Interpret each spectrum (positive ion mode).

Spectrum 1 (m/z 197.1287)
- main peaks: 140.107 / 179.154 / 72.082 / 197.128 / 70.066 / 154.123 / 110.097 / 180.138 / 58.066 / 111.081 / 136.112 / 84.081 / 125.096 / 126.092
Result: Ion formula probably C10H17N2O2+. The spectrum may be mixed. Retention time: 406 s. CE 40.
Peak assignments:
  m/z 197.128 precursor
  m/z 154.123 C9H16NO+ (HNCO lost)
  m/z 140.107 C8H14NO+ (C2H3NO lost)
  m/z 136.112 C9H14N+ (CH3NO2 lost)
  m/z 126.092 C7H12NO+ (C3H5NO lost)
  m/z 125.096 C8H13O+ (C2H4N2O lost)
  m/z 111.081 C7H11O+ (C3H6N2O lost)
  m/z 110.097 C7H12N+ (C3H5NO2 lost)
  m/z 84.081 C5H10N+ (C5H7NO2 lost)
  m/z 72.082 C4H10N+ (C6H7NO2 lost)
  m/z 70.066 C4H8N+ (C6H9NO2 lost)
  m/z 58.066 C3H8N+ (C7H9NO2 lost)

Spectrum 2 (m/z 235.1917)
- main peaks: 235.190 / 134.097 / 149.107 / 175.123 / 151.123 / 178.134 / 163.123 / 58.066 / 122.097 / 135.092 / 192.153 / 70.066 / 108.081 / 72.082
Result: Tentative formulas, best first: C13H23N4+ (90% of fragment height). The first would be C13H22N4 as [M+H]+. Under C13H23N4+: peaks explained: 178.134 C10H16N3+, 175.123 C11H15N2+, 151.123 C9H15N2+, 149.107 C9H13N2+, 108.081 C7H10N+, 72.082 C4H10N+, 70.066 C4H8N+, 58.066 C3H8N+. The spectrum may be mixed. Retention time: 406 s. CE 40.

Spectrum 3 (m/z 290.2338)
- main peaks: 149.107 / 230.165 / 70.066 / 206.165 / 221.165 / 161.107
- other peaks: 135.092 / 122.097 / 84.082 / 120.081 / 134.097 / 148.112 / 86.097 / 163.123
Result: Small ions: 161.107 C10H13N2+, 149.107 C9H13N2+, 86.097 C5H12N+, 84.082 C5H10N+, 70.066 C4H8N+. Commonly read as 70.066 (proline immonium), though other structures fit. Tentative formulas, best first: C16H28N5+ (82% of fragment height). The spectrum may be mixed. Retention time: 407 s. CE 40.

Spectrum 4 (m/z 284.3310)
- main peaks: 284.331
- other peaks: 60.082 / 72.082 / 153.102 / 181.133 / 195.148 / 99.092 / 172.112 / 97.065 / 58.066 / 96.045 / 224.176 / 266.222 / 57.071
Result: Small ions: 72.082 C4H10N+, 60.082 C3H10N+, 58.066 C3H8N+, 57.071 C4H9+. The spectrum may be mixed. Retention time: 408 s. CE 40.

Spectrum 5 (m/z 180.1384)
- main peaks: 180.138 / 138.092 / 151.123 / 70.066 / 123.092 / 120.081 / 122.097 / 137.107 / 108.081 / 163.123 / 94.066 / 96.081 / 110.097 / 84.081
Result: Ion formula probably C11H18NO+. The spectrum may be mixed. Retention time: 408 s. CE 40.
Peak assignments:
  m/z 180.138 precursor
  m/z 138.092 C8H12NO+ (C3H6 lost)
  m/z 110.097 C7H12N+ (C4H6O lost)
  m/z 108.081 C7H10N+ (C4H8O lost)
  m/z 96.081 C6H10N+ (C5H8O lost)
  m/z 94.066 C6H8N+ (C5H10O lost)
  m/z 84.081 C5H10N+ (C6H8O lost)
  m/z 70.066 C4H8N+ (C7H10O lost)

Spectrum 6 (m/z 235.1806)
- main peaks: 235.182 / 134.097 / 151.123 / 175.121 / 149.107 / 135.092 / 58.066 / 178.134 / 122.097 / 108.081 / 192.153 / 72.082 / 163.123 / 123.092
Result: Small ions: 151.123 C9H15N2+, 123.092 C7H11N2+, 108.081 C7H10N+, 72.082 C4H10N+, 58.066 C3H8N+. The spectrum may be mixed. Retention time: 408 s. CE 40.

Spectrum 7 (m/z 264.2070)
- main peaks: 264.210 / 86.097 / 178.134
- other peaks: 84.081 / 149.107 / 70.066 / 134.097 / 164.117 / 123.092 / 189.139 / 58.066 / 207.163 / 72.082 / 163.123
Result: Small ions: 123.092 C7H11N2+, 86.097 C5H12N+, 84.081 C5H10N+, 72.082 C4H10N+, 70.066 C4H8N+, 58.066 C3H8N+. Commonly read as 86.097 (leucine or isoleucine immonium), 84.081 (lysine or pipecolate immonium), 70.066 (proline immonium), though other structures fit. The spectrum may be mixed. Retention time: 408 s. CE 40.

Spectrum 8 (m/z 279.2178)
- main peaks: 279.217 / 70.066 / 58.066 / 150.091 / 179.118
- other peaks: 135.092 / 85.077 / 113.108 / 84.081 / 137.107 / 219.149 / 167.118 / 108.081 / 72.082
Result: Small ions: 113.108 C6H13N2+, 108.081 C7H10N+, 85.077 C4H9N2+, 84.081 C5H10N+, 72.082 C4H10N+, 70.066 C4H8N+, 58.066 C3H8N+. Commonly read as 84.081 (lysine or pipecolate immonium), 70.066 (proline immonium), though other structures fit. Tentative formulas, best first: C15H27N4O+ (80% of fragment height). The spectrum may be mixed. Retention time: 408 s. CE 40.

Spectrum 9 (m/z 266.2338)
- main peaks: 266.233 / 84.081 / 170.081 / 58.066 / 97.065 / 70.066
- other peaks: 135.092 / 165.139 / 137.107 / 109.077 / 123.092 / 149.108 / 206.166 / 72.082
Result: Small ions: 165.139 C10H17N2+, 149.108 C9H13N2+, 137.107 C8H13N2+, 123.092 C7H11N2+, 109.077 C6H9N2+, 58.066 C3H8N+. The spectrum may be mixed. Retention time: 409 s. CE 40.

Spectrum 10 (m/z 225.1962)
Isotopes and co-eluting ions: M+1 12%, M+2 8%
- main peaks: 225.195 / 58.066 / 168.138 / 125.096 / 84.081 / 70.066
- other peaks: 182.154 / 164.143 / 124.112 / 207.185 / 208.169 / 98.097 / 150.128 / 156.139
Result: Mass differences fit NH3 to 208.169, H2O to 207.185. Small ions: 164.143 C11H18N+, 150.128 C10H16N+, 124.112 C8H14N+, 98.097 C6H12N+, 84.081 C5H10N+, 70.066 C4H8N+, 58.066 C3H8N+. Commonly read as 84.081 (lysine or pipecolate immonium), 70.066 (proline immonium), though other structures fit. Retention time: 410 s. CE 40.

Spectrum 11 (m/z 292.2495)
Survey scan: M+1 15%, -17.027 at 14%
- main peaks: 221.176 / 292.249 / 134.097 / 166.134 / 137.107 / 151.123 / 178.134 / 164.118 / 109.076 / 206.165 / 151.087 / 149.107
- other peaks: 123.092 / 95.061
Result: Tentative formulas, best first: C16H30N5+ (92% of fragment height). The first would be C16H29N5 as [M+H]+. Under C16H30N5+: assigned ions: 221.176 C12H21N4+, 206.165 C12H20N3+, 178.134 C10H16N3+, 166.134 C9H16N3+, 164.118 C9H14N3+, 151.123 C9H15N2+, 149.107 C9H13N2+, 137.107 C8H13N2+, 123.092 C7H11N2+, 109.076 C6H9N2+, 95.061 C5H7N2+. Retention time: 411 s. CE 40.

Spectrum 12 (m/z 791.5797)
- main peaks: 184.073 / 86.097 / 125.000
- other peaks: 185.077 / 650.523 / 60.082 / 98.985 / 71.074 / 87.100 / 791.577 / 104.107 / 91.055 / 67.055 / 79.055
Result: Probably PC O-38:7, C46H80NO7P, as [M+H]+. What was isolated is the M+1 isotope of that ion. Retention time: 412 s. CE 40.

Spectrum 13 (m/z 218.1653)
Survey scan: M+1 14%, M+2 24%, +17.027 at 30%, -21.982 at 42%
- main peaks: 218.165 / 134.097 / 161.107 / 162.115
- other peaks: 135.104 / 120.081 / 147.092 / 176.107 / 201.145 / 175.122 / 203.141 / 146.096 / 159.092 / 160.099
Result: Ion formula probably C13H20N3+. Retention time: 412 s. CE 40.
Peak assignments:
  m/z 218.165 precursor
  m/z 162.115 C10H14N2+•
  m/z 161.107 C10H13N2+ (C3H7N lost)
  m/z 147.092 C9H11N2+ (C4H9N lost)

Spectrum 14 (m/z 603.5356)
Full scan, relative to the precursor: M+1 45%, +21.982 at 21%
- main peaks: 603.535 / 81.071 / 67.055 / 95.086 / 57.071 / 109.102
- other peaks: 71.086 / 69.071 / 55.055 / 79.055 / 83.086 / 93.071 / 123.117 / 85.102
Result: C39H71O4+; most likely C39H72O5 as [M+H-H2O]+. No structure assigned. Class: Glycerolipids. Retention time: 414 s. CE 40.
Peak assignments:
  m/z 603.535 precursor
  m/z 123.117 C9H15+
  m/z 109.102 C8H13+
  m/z 95.086 C7H11+
  m/z 93.071 C7H9+
  m/z 85.102 C6H13+
  m/z 83.086 C6H11+
  m/z 81.071 C6H9+
  m/z 79.055 C6H7+
  m/z 71.086 C5H11+
  m/z 69.071 C5H9+
  m/z 67.055 C5H7+
  m/z 57.071 C4H9+
  m/z 55.055 C4H7+

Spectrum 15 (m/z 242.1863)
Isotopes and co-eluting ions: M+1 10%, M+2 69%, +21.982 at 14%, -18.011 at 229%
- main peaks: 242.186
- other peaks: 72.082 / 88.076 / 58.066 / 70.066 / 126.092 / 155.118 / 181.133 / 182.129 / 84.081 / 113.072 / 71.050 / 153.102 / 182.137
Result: Ion formula probably C12H24N3O2+. The call may need more than this one scan. Retention time: 415 s. CE 40.
Peak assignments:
  m/z 242.186 precursor
  m/z 182.129 C9H16N3O+ (C3H8O lost)
  m/z 155.118 C8H15N2O+ (C4H9NO lost)
  m/z 153.102 C8H13N2O+ (C4H11NO lost)
  m/z 126.092 C7H12NO+ (C5H12N2O lost)
  m/z 113.072 C5H9N2O+ (C7H15NO lost)
  m/z 88.076 C4H10NO+ (C8H14N2O lost)
  m/z 84.081 C5H10N+ (C7H14N2O2 lost)
  m/z 72.082 C4H10N+ (C8H14N2O2 lost)
  m/z 71.050 C4H7O+ (C8H17N3O lost)
  m/z 70.066 C4H8N+ (C8H16N2O2 lost)
  m/z 58.066 C3H8N+ (C9H16N2O2 lost)

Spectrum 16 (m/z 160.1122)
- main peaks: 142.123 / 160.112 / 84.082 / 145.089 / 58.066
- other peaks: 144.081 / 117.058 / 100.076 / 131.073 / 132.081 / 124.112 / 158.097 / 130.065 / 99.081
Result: C11H14N+; most likely C11H13N as [M+H]+. No structure assigned. The spectrum may be mixed. Retention time: 415 s. CE 40.
Peak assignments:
  m/z 160.112 precursor
  m/z 145.089 C10H11N+•
  m/z 144.081 C10H10N+ (CH4 lost)
  m/z 132.081 C9H10N+ (C2H4 lost)
  m/z 84.082 C5H10N+ (C6H4 lost)
  m/z 58.066 C3H8N+ (C8H6 lost)

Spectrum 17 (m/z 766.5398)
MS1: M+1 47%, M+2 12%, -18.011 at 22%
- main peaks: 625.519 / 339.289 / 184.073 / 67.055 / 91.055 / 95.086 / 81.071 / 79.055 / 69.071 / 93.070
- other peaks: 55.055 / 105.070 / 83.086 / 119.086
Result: The ion is C43H77NO8P+. Class: Glycerophospholipids. Retention time: 417 s. CE 40.
Peak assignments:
  m/z 184.073 C5H15NO4P+
  m/z 119.086 C9H11+
  m/z 105.070 C8H9+
  m/z 95.086 C7H11+
  m/z 93.070 C7H9+
  m/z 91.055 C7H7+
  m/z 83.086 C6H11+
  m/z 81.071 C6H9+
  m/z 79.055 C6H7+
  m/z 69.071 C5H9+
  m/z 67.055 C5H7+
  m/z 55.055 C4H7+

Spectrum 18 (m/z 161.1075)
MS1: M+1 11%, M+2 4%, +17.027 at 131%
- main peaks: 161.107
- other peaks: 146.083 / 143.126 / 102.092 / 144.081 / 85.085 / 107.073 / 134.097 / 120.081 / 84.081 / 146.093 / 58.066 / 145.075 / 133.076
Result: Ion formula probably C10H13N2+. The call may need more than this one scan. Retention time: 417 s. CE 40.

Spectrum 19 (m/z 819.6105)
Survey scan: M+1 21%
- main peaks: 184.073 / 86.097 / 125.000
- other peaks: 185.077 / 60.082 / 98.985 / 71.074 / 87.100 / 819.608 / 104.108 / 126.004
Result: Probably PC O-40:7, C48H84NO7P, as [M+H]+. What was isolated is the M+1 isotope of that ion. Retention time: 417 s. CE 40.

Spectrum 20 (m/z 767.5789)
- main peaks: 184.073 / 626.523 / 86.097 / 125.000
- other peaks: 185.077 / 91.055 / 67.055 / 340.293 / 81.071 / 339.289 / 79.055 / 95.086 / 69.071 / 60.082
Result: Ion formula probably C44H81NO7P+. What was isolated is the M+1 isotope of that ion. The spectrum may be mixed. Retention time: 419 s. CE 40.

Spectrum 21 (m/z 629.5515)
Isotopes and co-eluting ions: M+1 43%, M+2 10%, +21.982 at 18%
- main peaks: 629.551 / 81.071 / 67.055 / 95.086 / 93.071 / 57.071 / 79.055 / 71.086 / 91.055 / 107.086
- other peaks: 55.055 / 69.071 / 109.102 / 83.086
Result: Ion formula probably C41H73O4+. Retention time: 419 s. CE 40.
Peak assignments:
  m/z 629.551 precursor
  m/z 109.102 C8H13+
  m/z 107.086 C8H11+
  m/z 95.086 C7H11+
  m/z 93.071 C7H9+
  m/z 91.055 C7H7+
  m/z 83.086 C6H11+
  m/z 81.071 C6H9+
  m/z 79.055 C6H7+
  m/z 71.086 C5H11+
  m/z 69.071 C5H9+
  m/z 67.055 C5H7+
  m/z 57.071 C4H9+
  m/z 55.055 C4H7+

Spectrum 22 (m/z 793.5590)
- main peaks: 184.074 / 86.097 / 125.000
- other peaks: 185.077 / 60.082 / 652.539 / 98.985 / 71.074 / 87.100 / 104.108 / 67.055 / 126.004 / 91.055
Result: Ion formula probably C45H79NO8P+. The spectrum may be mixed. Retention time: 419 s. CE 40.

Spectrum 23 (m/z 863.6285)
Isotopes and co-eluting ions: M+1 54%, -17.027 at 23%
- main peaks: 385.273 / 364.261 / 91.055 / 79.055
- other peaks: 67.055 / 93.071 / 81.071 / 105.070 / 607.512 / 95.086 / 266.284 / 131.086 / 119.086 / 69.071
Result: Ion formula probably C49H88N2O8P+. Another ion of the same compound would help confirm this. Retention time: 421 s. CE 40.
Peak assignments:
  m/z 364.261 C22H36O4+•
  m/z 131.086 C10H11+
  m/z 119.086 C9H11+
  m/z 105.070 C8H9+
  m/z 95.086 C7H11+
  m/z 93.071 C7H9+
  m/z 91.055 C7H7+
  m/z 81.071 C6H9+
  m/z 79.055 C6H7+
  m/z 69.071 C5H9+
  m/z 67.055 C5H7+

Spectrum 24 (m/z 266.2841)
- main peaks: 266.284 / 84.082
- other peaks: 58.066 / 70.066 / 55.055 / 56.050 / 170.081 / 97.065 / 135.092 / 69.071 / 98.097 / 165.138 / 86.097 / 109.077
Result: Tentative formulas, best first: C18H36N+ (56% of fragment height). Under C18H36N+: assigned ions: 98.097 C6H12N+, 86.097 C5H12N+, 84.082 C5H10N+, 70.066 C4H8N+, 69.071 C5H9+, 58.066 C3H8N+, 56.050 C3H6N+, 55.055 C4H7+. The spectrum may be mixed. Retention time: 423 s. CE 40.

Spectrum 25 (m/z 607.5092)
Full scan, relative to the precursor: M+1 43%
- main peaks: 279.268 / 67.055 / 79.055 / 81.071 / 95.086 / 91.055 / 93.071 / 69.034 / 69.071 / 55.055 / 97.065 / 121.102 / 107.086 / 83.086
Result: Ion formula probably C41H67O3+. Retention time: 423 s. CE 40.
Peak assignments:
  m/z 121.102 C9H13+
  m/z 107.086 C8H11+
  m/z 97.065 C6H9O+
  m/z 95.086 C7H11+
  m/z 93.071 C7H9+
  m/z 91.055 C7H7+
  m/z 83.086 C6H11+
  m/z 81.071 C6H9+
  m/z 79.055 C6H7+
  m/z 69.071 C5H9+
  m/z 69.034 C4H5O+
  m/z 67.055 C5H7+
  m/z 55.055 C4H7+

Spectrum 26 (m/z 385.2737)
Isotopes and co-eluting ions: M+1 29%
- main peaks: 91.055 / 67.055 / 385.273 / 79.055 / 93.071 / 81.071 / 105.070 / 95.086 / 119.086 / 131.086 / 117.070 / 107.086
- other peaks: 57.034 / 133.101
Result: Tentative formulas, best first: C25H37O3+ (100% of fragment height). Under C25H37O3+: assigned ions: 133.101 C10H13+, 131.086 C10H11+, 119.086 C9H11+, 117.070 C9H9+, 107.086 C8H11+, 105.070 C8H9+, 95.086 C7H11+, 93.071 C7H9+, 91.055 C7H7+, 81.071 C6H9+, 79.055 C6H7+, 67.055 C5H7+, 57.034 C3H5O+. Retention time: 423 s. CE 40.

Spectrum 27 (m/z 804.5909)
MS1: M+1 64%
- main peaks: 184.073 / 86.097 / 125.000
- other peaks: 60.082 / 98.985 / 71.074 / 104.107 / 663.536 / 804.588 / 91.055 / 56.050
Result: Ion formula probably C47H83NO7P+. Retention time: 431 s. CE 40.
Peak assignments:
  m/z 804.588 precursor
  m/z 184.073 C5H15NO4P+
  m/z 125.000 C2H6O4P+
  m/z 98.985 H4O4P+
  m/z 86.097 C5H12N+
  m/z 60.082 C3H10N+

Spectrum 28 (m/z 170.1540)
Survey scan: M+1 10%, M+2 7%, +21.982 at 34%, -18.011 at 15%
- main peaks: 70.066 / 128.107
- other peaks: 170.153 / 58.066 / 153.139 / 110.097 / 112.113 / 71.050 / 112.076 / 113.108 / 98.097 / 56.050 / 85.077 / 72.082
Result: C10H20NO+; most likely C10H19NO as [M+H]+. No structure assigned. Retention time: 433 s. CE 40.
Peak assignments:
  m/z 170.153 precursor
  m/z 128.107 C7H14NO+ (C3H6 lost)
  m/z 112.113 C7H14N+ (C3H6O lost)
  m/z 112.076 C6H10NO+ (C4H10 lost)
  m/z 110.097 C7H12N+ (C3H8O lost)
  m/z 98.097 C6H12N+ (C4H8O lost)
  m/z 72.082 C4H10N+ (C6H10O lost)
  m/z 71.050 C4H7O+ (C6H13N lost)
  m/z 70.066 C4H8N+ (C6H12O lost)
  m/z 58.066 C3H8N+ (C7H12O lost)
  m/z 56.050 C3H6N+ (C7H14O lost)

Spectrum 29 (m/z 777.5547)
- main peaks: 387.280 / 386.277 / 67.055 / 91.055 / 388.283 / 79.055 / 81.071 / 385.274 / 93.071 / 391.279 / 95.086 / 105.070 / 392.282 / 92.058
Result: Ion formula probably C44H78N2O7P+. Another ion of the same compound would help confirm this. Retention time: 433 s. CE 40.
Peak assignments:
  m/z 392.282 C23H38NO4+
  m/z 385.274 C18H42O6P+
  m/z 105.070 C8H9+
  m/z 95.086 C7H11+
  m/z 93.071 C7H9+
  m/z 91.055 C7H7+
  m/z 81.071 C6H9+
  m/z 79.055 C6H7+
  m/z 67.055 C5H7+

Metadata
Organism or sample type: Mus musculus
MS platform: Thermo Q Exactive Plus Orbitrap
Run details: method: positive ion mode, reversed phase C18; genotype: cardiomyocyte-specific Fgf21 knockout (aMHC-Cre); time: 8 weeks post-surgery; material: heart; treatment: transverse aortic constriction; chromatography: Reversed phase; ACQUITY UPLC CSH C18 (100 x 2.1mm,1.7um)
Dataset: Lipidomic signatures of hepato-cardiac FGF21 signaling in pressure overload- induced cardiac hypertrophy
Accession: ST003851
